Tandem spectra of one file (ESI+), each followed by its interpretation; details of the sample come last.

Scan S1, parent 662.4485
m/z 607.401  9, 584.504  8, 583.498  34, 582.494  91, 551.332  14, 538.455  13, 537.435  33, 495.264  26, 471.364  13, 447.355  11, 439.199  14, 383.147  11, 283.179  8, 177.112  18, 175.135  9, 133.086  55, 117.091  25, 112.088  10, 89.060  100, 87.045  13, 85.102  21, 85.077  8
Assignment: Tentative composition C34H64NO11+. This spectrum alone may not be enough to confirm it. (p = 0.57). Retention 382 s.
Fragment ions: m/z 85.102 C6H13+ | m/z 89.060 C4H9O2+ | m/z 117.091 C6H13O2+ | m/z 133.086 C6H13O3+ | m/z 177.112 C8H17O4+ | m/z 537.435 C29H61O8+
Structure candidates for C34H60O11 [M+NH4]+, most likely first: CCCCCCCCCc1ccc(OCCOCCOCCOCCOCCOCCOCCOCCOCCC(=O)O)cc1 0.30 | CCCCCCCCCc1ccc(OCCOCCOCCOCCOCCOCCOCCOCCOCC(=O)OC)cc1 0.03 | other 0.67

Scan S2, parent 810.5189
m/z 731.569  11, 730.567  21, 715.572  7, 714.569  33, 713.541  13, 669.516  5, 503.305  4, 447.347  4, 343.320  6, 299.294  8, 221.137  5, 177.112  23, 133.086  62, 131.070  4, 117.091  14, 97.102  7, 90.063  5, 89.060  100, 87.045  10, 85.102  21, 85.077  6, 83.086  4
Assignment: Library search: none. No confident formula. Low-mass fragments fit 133.086 C6H13O3+, 117.091 C6H13O2+, 97.102 C7H13+, 89.060 C4H9O2+, 87.045 C4H7O2+, 85.102 C6H13+, 85.077 C4H9N2+. Commonly read as 133.086 (polyethylene glycol unit), 89.060 (polyethylene glycol unit), though other structures fit. Retention 382 s.

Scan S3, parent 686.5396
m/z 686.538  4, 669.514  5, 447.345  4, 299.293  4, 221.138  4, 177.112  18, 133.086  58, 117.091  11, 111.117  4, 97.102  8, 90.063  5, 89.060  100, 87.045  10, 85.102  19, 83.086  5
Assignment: [M+NH4]+ of C35H72O11; a weak lead is CCCCCCCCCCCCCCCOCCOCCOCCOCCOCCOCCOCCOCCOCCOCCO or something close to it. Likely class: Organooxygen compounds. (p = 0.62). Retention 382 s.
Fragment ions: m/z 83.086 C6H11+ | m/z 85.102 C6H13+ | m/z 87.045 C4H7O2+ | m/z 89.060 C4H9O2+ | m/z 97.102 C7H13+ | m/z 117.091 C6H13O2+ | m/z 133.086 C6H13O3+ | m/z 177.112 C8H17O4+ | m/z 299.293 C19H39O2+ | m/z 669.514 C35H73O11+ | m/z 686.538 C35H76NO11+ precursor
Structure candidates for C35H72O11 [M+NH4]+, most likely first: CCCCCCCCCCCCCCCOCCOCCOCCOCCOCCOCCOCCOCCOCCOCCO 0.62 | other 0.38

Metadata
Listed for the study as a whole: Homo sapiens, environmental samples
MS platform: Orbitrap (Q-Exactive)
Study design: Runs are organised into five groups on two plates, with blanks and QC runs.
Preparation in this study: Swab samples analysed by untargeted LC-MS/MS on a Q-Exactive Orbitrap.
Material: swab
Accession: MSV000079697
